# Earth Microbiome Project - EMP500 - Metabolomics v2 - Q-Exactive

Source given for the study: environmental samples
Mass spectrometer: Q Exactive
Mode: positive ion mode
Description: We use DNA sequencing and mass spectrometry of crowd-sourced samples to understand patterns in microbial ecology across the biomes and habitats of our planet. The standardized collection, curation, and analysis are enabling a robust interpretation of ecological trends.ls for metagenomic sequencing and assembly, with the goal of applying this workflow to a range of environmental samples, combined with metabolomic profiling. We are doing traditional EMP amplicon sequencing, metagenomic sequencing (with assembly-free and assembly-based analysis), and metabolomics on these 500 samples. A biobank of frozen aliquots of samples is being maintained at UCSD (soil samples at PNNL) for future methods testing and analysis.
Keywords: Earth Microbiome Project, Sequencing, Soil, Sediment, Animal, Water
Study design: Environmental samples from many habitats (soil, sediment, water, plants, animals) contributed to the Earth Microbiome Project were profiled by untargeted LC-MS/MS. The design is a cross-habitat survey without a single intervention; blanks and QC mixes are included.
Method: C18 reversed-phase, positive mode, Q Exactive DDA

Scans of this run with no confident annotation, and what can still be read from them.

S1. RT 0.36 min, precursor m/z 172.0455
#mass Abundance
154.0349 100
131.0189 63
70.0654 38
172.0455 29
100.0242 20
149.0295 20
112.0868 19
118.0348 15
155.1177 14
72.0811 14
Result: Likely magnesium adduct ion: MgC5H10NO4+.

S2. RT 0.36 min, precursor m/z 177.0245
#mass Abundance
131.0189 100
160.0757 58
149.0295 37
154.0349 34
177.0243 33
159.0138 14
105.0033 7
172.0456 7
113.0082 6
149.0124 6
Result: Neutral losses: H2O to 159.0138, CO to 149.0295, CH2O2 to 131.0189.

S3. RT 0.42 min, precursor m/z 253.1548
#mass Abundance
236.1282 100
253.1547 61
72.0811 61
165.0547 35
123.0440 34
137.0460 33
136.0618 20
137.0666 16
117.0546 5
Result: Likely N-(4-aminobutyl)-3-(3,4-dihydroxyphenyl)propanimidic acid, NCCCCNC(=O)CCc1ccc(O)c(O)c1 (C13H20N2O3, [M+H]+). Class: Phenols.
Structure candidates for C13H20N2O3 [M+H]+, most likely first: 0.75 N-(4-aminobutyl)-3-(3,4-dihydroxyphenyl)propanimidic acid, NCCCCNC(=O)CCc1ccc(O)c(O)c1 | 0.25 none of these
Peak assignments: 72.0811 = C4H10N+ (piece *CCCCN) | 117.0546 = C5H9O3+ | 123.0440 = C7H7O2+ (piece *Cc1ccc(O)c(O)c1) | 165.0547 = C9H9O3+ (piece *C(=O)CCc1ccc(O)c(O)c1) | 236.1282 = C13H18NO3+ | 253.1547 = C13H21N2O3+ (precursor)

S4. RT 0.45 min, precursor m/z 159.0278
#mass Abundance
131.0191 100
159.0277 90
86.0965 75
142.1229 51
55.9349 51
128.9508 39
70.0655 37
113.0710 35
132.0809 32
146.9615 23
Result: Ion formula C5H4N4NaO+; adduct and structure open. This ion alone may not settle the call. Some main peaks are unassigned, so the spectrum may be mixed.

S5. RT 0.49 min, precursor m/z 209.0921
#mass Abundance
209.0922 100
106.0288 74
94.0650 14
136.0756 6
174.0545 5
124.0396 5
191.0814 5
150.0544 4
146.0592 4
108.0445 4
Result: [M+H]+ of C10H12N2O3: Kynurenine, Nc1ccccc1C(=O)CC(N)C(=O)O. This scan alone may not settle the call.
Structure candidates for C10H12N2O3 [M+H]+, most likely first: 0.93 Kynurenine, Nc1ccccc1C(=O)CC(N)C(=O)O | 0.07 none of these
Peak assignments: 94.0650 = C6H8N+ (piece *c1ccccc1N) | 106.0288 = C6H4NO+ | 108.0445 = C6H6NO+ | 124.0396 = C6H6NO2+ | 136.0756 = C8H10NO+ (piece *CC(=O)c1ccccc1N) | 146.0592 = C9H8NO+ | 150.0544 = C8H8NO2+ | 174.0545 = C10H8NO2+ | 191.0814 = C10H11N2O2+ | 209.0922 = C10H13N2O3+ (precursor)

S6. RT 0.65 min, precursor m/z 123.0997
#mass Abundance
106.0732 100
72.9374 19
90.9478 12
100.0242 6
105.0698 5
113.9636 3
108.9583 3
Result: Neutral losses: NH3 to 106.0732.

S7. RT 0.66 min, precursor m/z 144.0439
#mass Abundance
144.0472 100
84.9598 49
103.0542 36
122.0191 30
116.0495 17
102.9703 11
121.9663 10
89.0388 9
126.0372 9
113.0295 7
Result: Neutral losses: CO to 116.0495. Low-mass fragments fit 116.0495 C8H6N+, 89.0388 C7H5+.

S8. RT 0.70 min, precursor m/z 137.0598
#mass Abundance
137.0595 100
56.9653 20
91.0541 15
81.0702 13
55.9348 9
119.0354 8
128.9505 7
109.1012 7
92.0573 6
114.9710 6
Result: Likely formula C8H8O2 ([M+H]+, ion C8H9O2+).

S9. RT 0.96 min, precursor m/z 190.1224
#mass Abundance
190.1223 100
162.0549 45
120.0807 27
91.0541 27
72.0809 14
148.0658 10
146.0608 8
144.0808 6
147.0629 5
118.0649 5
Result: Ion formula probably C12H16NO+.
Peak assignments: 72.0809 = C4H10N+ | 91.0541 = C7H7+ | 118.0649 = C8H8N+ | 120.0807 = C8H10N+ | 144.0808 = C10H10N+ | 146.0608 = C9H8NO+ | 190.1223 = C12H16NO+ (precursor)

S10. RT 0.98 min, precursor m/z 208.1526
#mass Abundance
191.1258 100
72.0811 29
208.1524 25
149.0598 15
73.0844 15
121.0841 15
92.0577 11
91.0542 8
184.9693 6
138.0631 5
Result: Ion formula C12H19N2O+; adduct and structure open. The selected precursor is its M+1 isotope peak.

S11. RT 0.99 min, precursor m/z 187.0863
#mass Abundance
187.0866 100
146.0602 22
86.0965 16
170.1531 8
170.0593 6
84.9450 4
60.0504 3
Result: Ion formula probably C11H11N2O+.

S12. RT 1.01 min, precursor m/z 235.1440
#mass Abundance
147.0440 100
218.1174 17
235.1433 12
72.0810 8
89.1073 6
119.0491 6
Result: [M+H]+ of C13H18N2O2; best candidate, uncertain: Coumaroyl putrescin, NCCCCNC(=O)C=Cc1ccc(O)cc1.
Structure candidates for C13H18N2O2 [M+H]+, most likely first: 0.58 Coumaroyl putrescin, NCCCCNC(=O)C=Cc1ccc(O)cc1 | 0.42 none of these
Peak assignments: 72.0810 = C4H10N+ | 89.1073 = C4H13N2+ | 119.0491 = C8H7O+ | 147.0440 = C9H7O2+ | 218.1174 = C13H16NO2+ | 235.1433 = C13H19N2O2+ (precursor)

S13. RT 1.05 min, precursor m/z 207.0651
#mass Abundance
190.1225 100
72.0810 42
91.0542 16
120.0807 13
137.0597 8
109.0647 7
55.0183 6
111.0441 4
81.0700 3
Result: Low-mass fragments fit 109.0647 C7H9O+, 91.0542 C7H7+, 72.0810 C4H10N+, 55.0183 C3H3O+. Often a marker: 91.0542 (benzyl or tropylium); isomers are possible.

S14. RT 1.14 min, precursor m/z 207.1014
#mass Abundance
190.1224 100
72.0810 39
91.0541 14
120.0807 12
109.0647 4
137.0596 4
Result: Low-mass fragments fit 91.0541 C7H7+, 72.0810 C4H10N+.

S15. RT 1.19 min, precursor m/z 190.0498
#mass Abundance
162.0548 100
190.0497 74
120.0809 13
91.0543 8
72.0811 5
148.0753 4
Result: Likely formula C10H7NO3 ([M+H]+, ion C10H8NO3+).
Structure candidates for C10H7NO3 [M+H]+, most likely first: 0.44 Kynurenic acid, O=C(O)c1cc(=O)c2ccccc2[nH]1 | 0.05 8-hydroxy-2-quinolinecarboxylic acid, O=C(O)c1ccc2cccc(O)c2n1 | 0.51 none of these
Peak assignments: 91.0543 = C7H7+ | 162.0548 = C9H8NO2+ | 190.0497 = C10H8NO3+ (precursor)

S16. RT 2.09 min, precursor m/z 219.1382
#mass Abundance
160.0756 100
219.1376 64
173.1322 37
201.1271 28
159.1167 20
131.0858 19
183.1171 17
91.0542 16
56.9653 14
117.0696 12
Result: Ion formula C14H19O2+; adduct and structure open.
Peak assignments: 91.0542 = C7H7+ | 117.0696 = C9H9+ | 131.0858 = C10H11+ | 159.1167 = C12H15+ | 173.1322 = C13H17+ | 183.1171 = C14H15+ | 201.1271 = C14H17O+ | 219.1376 = C14H19O2+ (precursor)

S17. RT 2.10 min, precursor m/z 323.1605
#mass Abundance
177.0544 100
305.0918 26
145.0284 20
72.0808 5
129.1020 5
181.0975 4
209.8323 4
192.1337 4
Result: Likely formula C16H22N2O5 ([M+H]+, ion C16H23N2O5+).
Peak assignments: 72.0808 = C4H10N+ | 129.1020 = C6H13N2O+ | 145.0284 = C9H5O2+ | 177.0544 = C10H9O3+ | 181.0975 = C9H13N2O2+

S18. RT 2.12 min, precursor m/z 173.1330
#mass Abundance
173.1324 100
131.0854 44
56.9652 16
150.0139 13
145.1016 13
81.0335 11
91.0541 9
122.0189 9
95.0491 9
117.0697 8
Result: Ion formula probably C13H17+. May be an in-source fragment.

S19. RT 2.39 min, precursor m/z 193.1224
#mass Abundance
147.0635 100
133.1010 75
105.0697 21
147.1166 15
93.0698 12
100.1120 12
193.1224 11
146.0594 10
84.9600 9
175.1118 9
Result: Ion formula C12H17O2+; adduct and structure open.
Peak assignments: 93.0698 = C7H9+ | 105.0697 = C8H9+ | 133.1010 = C10H13+ | 147.1166 = C11H15+ | 175.1118 = C12H15O+ | 193.1224 = C12H17O2+ (precursor)

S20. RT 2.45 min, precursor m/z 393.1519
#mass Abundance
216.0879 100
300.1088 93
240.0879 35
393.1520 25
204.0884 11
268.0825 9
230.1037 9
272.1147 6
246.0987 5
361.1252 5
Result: [M+H]+ of C16H20N6O6; best candidate, uncertain: COC(=O)NC(C(=O)OC)C(O)Cc1c(C)nc2n(C)c3nc[nH]c3c(=O)n12.
Structure candidates for C16H20N6O6 [M+H]+, most likely first: 0.67 COC(=O)NC(C(=O)OC)C(O)Cc1c(C)nc2n(C)c3nc[nH]c3c(=O)n12 | 0.03 COC(=O)NC(CC(O)c1c(C)nc2n(C)c3nc[nH]c3c(=O)n12)C(=O)OC (in silico) | 0.30 none of these
Peak assignments: 204.0884 = C9H10N5O+ | 216.0879 = C10H10N5O+ | 230.1037 = C11H12N5O+ | 240.0879 = C12H10N5O+ | 246.0987 = C11H12N5O2+ | 268.0825 = C13H10N5O2+ | 272.1147 = C13H14N5O2+ | 300.1088 = C14H14N5O3+ | 361.1252 = C15H17N6O5+ | 393.1520 = C16H21N6O6+ (precursor)

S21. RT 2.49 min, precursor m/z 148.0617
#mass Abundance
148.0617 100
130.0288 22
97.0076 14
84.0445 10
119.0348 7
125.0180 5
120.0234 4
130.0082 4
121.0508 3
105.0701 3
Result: Neutral losses: HCN to 121.0508. Low-mass fragments fit 121.0508 C5H5N4+, 119.0348 C5H3N4+, 84.0445 C4H6NO+. Often a marker: 84.0445 (glutamate or glutamine fragment); isomers are possible.

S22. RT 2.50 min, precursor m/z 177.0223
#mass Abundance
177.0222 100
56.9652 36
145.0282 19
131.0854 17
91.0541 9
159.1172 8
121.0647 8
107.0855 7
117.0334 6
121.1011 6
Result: Likely calcium adduct ion: CaC8H9O2+.

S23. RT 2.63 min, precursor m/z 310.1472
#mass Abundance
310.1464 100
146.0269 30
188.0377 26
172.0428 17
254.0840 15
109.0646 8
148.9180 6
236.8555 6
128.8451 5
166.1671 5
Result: Neutral losses: C4H8 to 254.0840. Tentative formulas, best first: C16H24NO3S+ 0.83. Top candidate: [M+H]+ of C16H23NO3S. Assuming C16H24NO3S+: main product ions: 254.0840 C12H16NO3S+, 188.0377 C7H10NO3S+, 172.0428 C7H10NO2S+, 146.0269 C5H8NO2S+, 109.0646 C7H9O+.

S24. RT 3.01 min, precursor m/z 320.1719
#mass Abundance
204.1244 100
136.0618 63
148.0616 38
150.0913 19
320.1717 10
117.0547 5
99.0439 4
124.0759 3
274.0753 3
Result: Likely formula C15H21N5O3 ([M+H]+, ion C15H22N5O3+).
Structure candidates for C15H21N5O3 [M+H]+, most likely first: 0.30 CC(C)=CCNc1ncnc2c1ncn2C1CC(O)C(CO)O1 | 0.04 5  -Deoxy-deoxyzeatin riboside, CC(C)=CCNc1ncnc2c1ncn2C1OC(C)C(O)C1O | 0.66 none of these
Peak assignments: 99.0439 = C5H7O2+ | 117.0547 = C5H9O3+ | 136.0618 = C5H6N5+ | 148.0616 = C6H6N5+ | 150.0913 = C9H12NO+ | 204.1244 = C10H14N5+ | 320.1717 = C15H22N5O3+ (precursor)

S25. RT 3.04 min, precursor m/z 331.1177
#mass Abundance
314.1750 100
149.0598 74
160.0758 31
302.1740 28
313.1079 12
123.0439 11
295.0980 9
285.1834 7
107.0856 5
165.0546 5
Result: Ion formula probably C18H19O6+. Some main peaks are unassigned, so the spectrum may be mixed.

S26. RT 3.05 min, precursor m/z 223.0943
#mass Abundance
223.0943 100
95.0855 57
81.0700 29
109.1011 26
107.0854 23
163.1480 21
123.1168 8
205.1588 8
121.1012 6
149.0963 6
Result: Ion formula probably C10H16NaO4+. This ion alone may not settle the call.
Peak assignments: 81.0700 = C6H9+ | 95.0855 = C7H11+ | 107.0854 = C8H11+ | 109.1011 = C8H13+ | 149.0963 = C10H13O+ | 223.0943 = C10H16NaO4+ (precursor)

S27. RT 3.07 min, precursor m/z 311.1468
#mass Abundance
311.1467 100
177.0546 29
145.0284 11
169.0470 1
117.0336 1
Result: Ion formula probably C14H24NaO6+. This ion alone may not settle the call.

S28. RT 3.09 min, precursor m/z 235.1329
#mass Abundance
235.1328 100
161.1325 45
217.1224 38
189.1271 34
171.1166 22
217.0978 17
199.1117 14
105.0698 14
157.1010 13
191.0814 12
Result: Neutral losses: H2O to 217.1224, CH2O2 to 189.1271, CH2O2 + H2O to 171.1166, C2H2O3 to 161.1325. Low-mass fragments fit 171.1166 C13H15+, 161.1325 C12H17+, 157.1010 C12H13+, 105.0698 C8H9+.

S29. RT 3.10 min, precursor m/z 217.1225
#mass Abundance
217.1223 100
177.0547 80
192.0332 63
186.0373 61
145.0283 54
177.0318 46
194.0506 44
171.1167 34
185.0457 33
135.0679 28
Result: Ion formula probably C14H17O2+. Some main peaks are unassigned, so the spectrum may be mixed.

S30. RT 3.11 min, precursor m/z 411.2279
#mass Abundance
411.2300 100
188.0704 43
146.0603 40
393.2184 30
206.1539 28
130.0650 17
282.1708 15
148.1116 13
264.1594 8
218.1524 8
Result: Likely formula C24H30N2O4 ([M+H]+, ion C24H31N2O4+). This scan alone may not settle the call.
Peak assignments: 130.0650 = C9H8N+ | 146.0603 = C9H8NO+ | 148.1116 = C10H14N+ | 188.0704 = C11H10NO2+ | 206.1539 = C13H20NO+ | 264.1594 = C15H22NO3+ | 282.1708 = C15H24NO4+ | 393.2184 = C24H29N2O3+ | 411.2300 = C24H31N2O4+ (precursor)
